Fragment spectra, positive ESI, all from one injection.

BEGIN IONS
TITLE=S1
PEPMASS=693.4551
125.0975 1
171.1023 1 C9H15O3+
189.1123 2 C9H17O4+
211.0938 7 C9H16NaO4+
212.0988 1
227.1282 3 C12H19O4+
228.1294 1
249.1101 1 C12H18NaO4+
309.2757 1 C18H38NaO2+
437.2146 10 C21H34NaO8+
438.2169 3
483.3652 3
484.3713 1
505.3496 16
506.3524 6
507.3576 1
691.4763 3
693.4551 100 precursor
END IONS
Best ion formula, uncertain: C37H66NaO10+. tR 8.1 min.

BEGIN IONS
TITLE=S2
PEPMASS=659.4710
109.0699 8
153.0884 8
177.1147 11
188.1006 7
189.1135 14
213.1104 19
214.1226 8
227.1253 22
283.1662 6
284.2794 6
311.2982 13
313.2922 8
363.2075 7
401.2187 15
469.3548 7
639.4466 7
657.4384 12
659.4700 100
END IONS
Best ion formula, uncertain: C34H68NaO10+. Another ion of the same compound would help confirm this. tR 8.1 min.

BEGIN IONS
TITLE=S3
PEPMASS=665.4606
125.0974 6
184.0742 6 C9H12O4+•
211.0941 9 C9H16NaO4+
227.1282 6 C12H19O4+
228.1310 4
283.2630 11 C18H35O2+
309.2809 10 C20H37O2+
352.2185 5
407.2383 5 C21H36NaO6+
409.2203 18 C20H34NaO7+
410.2195 6
455.3656 8
477.3595 7 C29H49O5+
478.3633 4
495.2652 6
505.3491 12 C28H50NaO6+
663.4800 29
665.4596 100 precursor
END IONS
The ion is C36H66NaO9+. This scan alone may not settle the call. Estimated probability 0.90. tR 8.2 min.

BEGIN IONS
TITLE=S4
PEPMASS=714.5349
133.0857 9
177.1120 5
283.2627 100 C18H35O2+
284.2653 20
311.2932 35 C20H39O2+
312.2972 6
END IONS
Best ion formula, uncertain: C36H76NO12+. Estimated probability 0.57. tR 7.5 min.
Chance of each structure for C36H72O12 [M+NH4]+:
- CCCCCCCCCCCCCCCC(=O)OCCOCCOCCOCCOCCOCCOCCOCCOCCOCCO, p=0.18
- CCCCCCCCCCCCCCCCCC(=O)OCCOCCOCCOCCOCCOCCOCCOCCOCC(O)O (in silico), p=0.04
- CCCCCCCCCCCCCCCCCC(=O)OCCOCCOCCOCCOCCOCCOCCOCCOCCOO (in silico), p=0.03
- not listed, p=0.75

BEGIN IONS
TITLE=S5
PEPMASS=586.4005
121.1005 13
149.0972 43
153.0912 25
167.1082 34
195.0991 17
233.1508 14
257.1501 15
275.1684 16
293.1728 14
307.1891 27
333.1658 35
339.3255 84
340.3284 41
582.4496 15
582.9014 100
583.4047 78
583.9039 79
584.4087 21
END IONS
Small ions: 149.0972 C10H13O+, 121.1005 C9H13+. tR 8.3 min.

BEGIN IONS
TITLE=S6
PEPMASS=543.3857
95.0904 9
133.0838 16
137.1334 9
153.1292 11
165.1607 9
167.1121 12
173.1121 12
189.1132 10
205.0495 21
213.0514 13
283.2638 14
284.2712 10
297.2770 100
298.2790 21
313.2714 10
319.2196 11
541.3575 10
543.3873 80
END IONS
Small ions: 137.1334 C10H17+. tR 7.6 min.

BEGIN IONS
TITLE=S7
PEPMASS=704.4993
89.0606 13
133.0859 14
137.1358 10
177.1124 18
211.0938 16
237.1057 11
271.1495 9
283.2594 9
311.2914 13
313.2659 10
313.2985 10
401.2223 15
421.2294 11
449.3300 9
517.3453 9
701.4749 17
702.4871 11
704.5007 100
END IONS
Best ion formula, uncertain: C36H72NaO11+. The selected precursor is its M+1 isotope peak. tR 8.1 min.

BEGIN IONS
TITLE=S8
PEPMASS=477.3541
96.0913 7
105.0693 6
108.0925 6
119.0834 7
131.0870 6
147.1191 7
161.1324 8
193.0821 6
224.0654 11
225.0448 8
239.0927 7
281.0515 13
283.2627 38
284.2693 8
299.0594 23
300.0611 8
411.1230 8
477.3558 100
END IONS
Small ions: 161.1324 C12H17+, 105.0693 C8H9+. tR 8.3 min.

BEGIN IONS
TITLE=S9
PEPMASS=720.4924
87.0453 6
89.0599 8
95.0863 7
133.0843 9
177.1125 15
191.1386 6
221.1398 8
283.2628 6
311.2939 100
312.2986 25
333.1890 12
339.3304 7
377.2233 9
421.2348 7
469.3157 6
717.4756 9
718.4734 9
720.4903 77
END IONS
Small ions: 95.0863 C7H11+, 89.0599 C4H9O2+. tR 7.5 min.

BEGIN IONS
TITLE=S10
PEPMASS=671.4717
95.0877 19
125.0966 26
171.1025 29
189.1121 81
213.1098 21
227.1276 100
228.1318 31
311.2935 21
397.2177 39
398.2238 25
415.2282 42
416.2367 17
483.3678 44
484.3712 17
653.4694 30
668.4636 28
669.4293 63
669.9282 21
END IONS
The ion is C37H67O10+. This scan alone may not settle the call. tR 8.2 min.

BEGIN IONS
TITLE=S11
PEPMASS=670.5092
87.0457 5
89.0589 5 C4H9O2+
95.0863 5 C7H11+
121.0996 6
133.0858 18
175.0956 6 C8H15O4+
177.1133 11
189.1111 4 C9H17O4+
221.1365 8
265.2530 6 C18H33O+
283.1738 5 C12H27O7+
283.2634 38 C18H35O2+
284.2682 6
311.2936 100 C20H39O2+
312.2974 28
339.3247 11 C22H43O2+
347.2574 11 C22H35O3+
377.2132 7
END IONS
Tentatively CCCCCCCCCCCCCCCC(=O)OCCOCCOCCOCCOCCOCCOCCOCCOCCO or a related isomer (C34H68O11, [M+NH4]+). Likely class: Fatty Acyls. This scan alone may not settle the call. Estimated probability 0.62. tR 7.5 min.
Chance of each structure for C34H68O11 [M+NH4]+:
- CCCCCCCCCCCCCCCC(=O)OCCOCCOCCOCCOCCOCCOCCOCCOCCO, p=0.62
- not listed, p=0.38

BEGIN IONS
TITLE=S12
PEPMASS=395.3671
105.0689 18 C8H9+
107.0857 23 C8H11+
117.0700 29 C9H9+
123.1166 16 C9H15+
131.0843 19
133.1015 46
135.1165 21 C10H15+
145.1011 100 C11H13+
147.1165 52 C11H15+
157.1001 21
159.1168 56 C12H15+
161.1318 18 C12H17+
173.1299 36
199.1484 21 C15H19+
213.1654 24
227.1814 19
241.1935 19
395.3673 45 precursor
END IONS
Best ion formula, uncertain: C29H47+. Likely class: Steroids and steroid derivatives. Estimated probability 0.88. tR 8.4 min.
Chance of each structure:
- Ikshusterol, CCC(CCC(C)C1CCC2C3C(O)C=C4CC(O)CCC4(C)C3CCC12C)C(C)C as [M+H-2H2O]+, p=0.19
- Stigmast-4-ene-3,6-diol, CCC(CCC(C)C1CCC2C3CC(O)C4=CC(O)CCC4(C)C3CCC12C)C(C)C as [M+H-2H2O]+, p=0.04
- CCC(CCC(C)C1CCC2C3C=CC4=CC=CCC4(C)C3CCC12C)C(C)C as [M+H]+, p=0.04
- not listed, p=0.73

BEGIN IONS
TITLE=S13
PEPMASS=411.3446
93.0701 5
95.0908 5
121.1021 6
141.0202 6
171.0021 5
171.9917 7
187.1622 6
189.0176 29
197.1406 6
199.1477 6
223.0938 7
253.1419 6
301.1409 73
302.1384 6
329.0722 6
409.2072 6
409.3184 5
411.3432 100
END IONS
Small ions: 121.1021 C9H13+, 93.0701 C7H9+. tR 8.3 min.

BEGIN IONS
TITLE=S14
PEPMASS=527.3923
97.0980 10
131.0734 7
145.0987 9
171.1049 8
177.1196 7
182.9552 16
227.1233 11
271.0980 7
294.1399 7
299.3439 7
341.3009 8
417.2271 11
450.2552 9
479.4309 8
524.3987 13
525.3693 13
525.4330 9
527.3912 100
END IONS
Best ion formula, uncertain: C28H56NaO7+. Another ion of the same compound would help confirm this. tR 8.1 min.

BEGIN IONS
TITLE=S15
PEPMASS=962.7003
133.0866 6
177.1127 4
311.2957 100 C20H39O2+
312.2985 16
962.6997 12 precursor
END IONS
Likely formula C48H96O17 ([M+NH4]+, ion C48H100NO17+). Estimated probability 0.84. tR 7.9 min.
Chance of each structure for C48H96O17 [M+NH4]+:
- CCCCCCCCCCCCCCCCCC(=O)OCCOCCOCCOCCOCCOCCOCCOCCOCCOCCOCCOCCOCCOCCOCCO (in silico), p=0.16
- not listed, p=0.84

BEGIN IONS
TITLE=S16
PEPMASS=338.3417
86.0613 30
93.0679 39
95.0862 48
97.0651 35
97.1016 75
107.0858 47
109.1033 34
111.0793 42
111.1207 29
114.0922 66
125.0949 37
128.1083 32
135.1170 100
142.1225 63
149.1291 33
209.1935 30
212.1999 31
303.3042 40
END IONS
Likely the lipid FA 22:1 amide (C22H43NO, [M+H]+). tR 8.3 min.

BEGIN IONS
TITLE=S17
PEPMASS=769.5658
89.0594 19 C4H9O2+
117.0924 7
177.1154 9
275.2051 6
283.2631 17 C18H35O2+
284.2643 6
309.2756 12
311.2932 100 C20H39O2+
312.2980 18
353.3007 8
355.3231 13 C22H43O3+
377.2107 11 C25H29O3+
569.3292 7
589.3174 6
703.4961 10 C38H71O11+
765.4998 9
766.5134 16
767.4914 6
END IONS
Best ion formula, uncertain: C40H81O13+. Estimated probability 0.56. tR 8.0 min.

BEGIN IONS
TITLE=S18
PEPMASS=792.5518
283.2616 2 C18H35O2+
311.2932 4 C20H39O2+
312.2970 4
313.3012 3
792.5508 100 precursor
END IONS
Best ion formula, uncertain: C45H79NO8P+. This scan alone may not settle the call. Estimated probability 0.72. tR 8.0 min.

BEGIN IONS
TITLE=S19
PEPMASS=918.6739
133.0866 6
311.2955 100 C20H39O2+
312.2982 16
918.6718 10 precursor
END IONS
Tentatively CCCCCCCCCCCCCCCCCC(=O)OCCOCCOCCOCCOCCOCCOCCOCCOCCOCCOCCOCCOCCOCCO or a related isomer (C46H92O16, [M+NH4]+). Likely class: Fatty Acyls. Estimated probability 0.69. tR 7.9 min.
Chance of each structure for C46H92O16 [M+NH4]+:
- CCCCCCCCCCCCCCCCCC(=O)OCCOCCOCCOCCOCCOCCOCCOCCOCCOCCOCCOCCOCCOCCO, p=0.69
- not listed, p=0.31

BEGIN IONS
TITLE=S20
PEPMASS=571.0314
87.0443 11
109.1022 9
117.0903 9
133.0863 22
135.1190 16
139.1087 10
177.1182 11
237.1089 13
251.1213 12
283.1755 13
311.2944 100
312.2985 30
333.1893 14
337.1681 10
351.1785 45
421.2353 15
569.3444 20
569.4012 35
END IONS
Small ions: 109.1022 C8H13+, 87.0443 C4H7O2+. tR 7.6 min.

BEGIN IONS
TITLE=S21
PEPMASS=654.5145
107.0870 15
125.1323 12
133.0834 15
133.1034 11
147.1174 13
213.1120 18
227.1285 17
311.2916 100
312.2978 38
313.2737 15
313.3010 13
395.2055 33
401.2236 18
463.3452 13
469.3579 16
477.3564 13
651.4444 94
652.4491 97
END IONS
Best ion formula, uncertain: C34H72NO10+. Much of the strong signal is not assigned to this ion. tR 8.1 min.

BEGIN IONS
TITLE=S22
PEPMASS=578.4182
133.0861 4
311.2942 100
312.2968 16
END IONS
Tentative formulas, best first: C37H56NO4+ (73% of fragment height). tR 7.8 min.

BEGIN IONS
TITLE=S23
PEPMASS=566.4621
177.1088 6
217.1286 6
221.1171 8 C13H17O3+
263.1669 9
264.1610 6 C15H22NO3+
281.2938 10
282.2791 34 C18H36NO+
283.2687 17
309.3279 9
310.3104 24 C20H40NO+
311.2938 100 C20H39O2+
312.2974 18
313.3160 5
325.3054 12
327.3398 7
563.4068 9
564.3892 10
564.4277 6
END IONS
Best ion formula, uncertain: C30H64NO8+. Estimated probability 0.52. tR 8.1 min.

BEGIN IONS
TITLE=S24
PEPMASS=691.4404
125.0964 10 C8H13O+
189.1122 18 C9H17O4+
209.0795 18 C9H14NaO4+
211.0951 26 C9H16NaO4+
227.1286 27 C12H19O4+
228.1310 8
309.2793 14 C20H37O2+
397.2226 7 C21H33O7+
435.1982 12 C21H32NaO8+
437.2134 34 C21H34NaO8+
483.3644 22 C26H52NaO6+
484.3714 7
505.3495 56
506.3525 21
507.3642 7 C28H52NaO6+
653.4630 6
689.4615 30
691.4423 100 precursor
END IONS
Best ion formula, uncertain: C37H64NaO10+. tR 8.1 min.

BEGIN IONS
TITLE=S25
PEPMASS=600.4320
133.0859 4
311.2943 100 C20H39O2+
312.2970 18
END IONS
Best ion formula, uncertain: C29H62NO11+. The call may need more than this one scan. Estimated probability 0.52. tR 7.8 min.
Chance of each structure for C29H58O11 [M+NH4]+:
- CCCCCCCCCCOCCOCCOCCOCCOCCOCCOCCOCCOCCC(=O)O, p=0.15
- CCCCCCCCCCOCCOCCOCCOCCOCCOCCOCCOCCOCC(=O)OC, p=0.03
- not listed, p=0.82

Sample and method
Organism: Homo sapiens
Instrument: maXis
Preparation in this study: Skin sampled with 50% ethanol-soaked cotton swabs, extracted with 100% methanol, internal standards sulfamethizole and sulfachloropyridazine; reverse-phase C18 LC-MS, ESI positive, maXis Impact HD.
Extract: methanol 100%
Clinical group: transplant recipients, chronic illness
Time: clinic visit
Method: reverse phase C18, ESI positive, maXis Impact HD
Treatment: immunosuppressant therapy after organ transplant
Material: face skin swab
Side: Right
Title: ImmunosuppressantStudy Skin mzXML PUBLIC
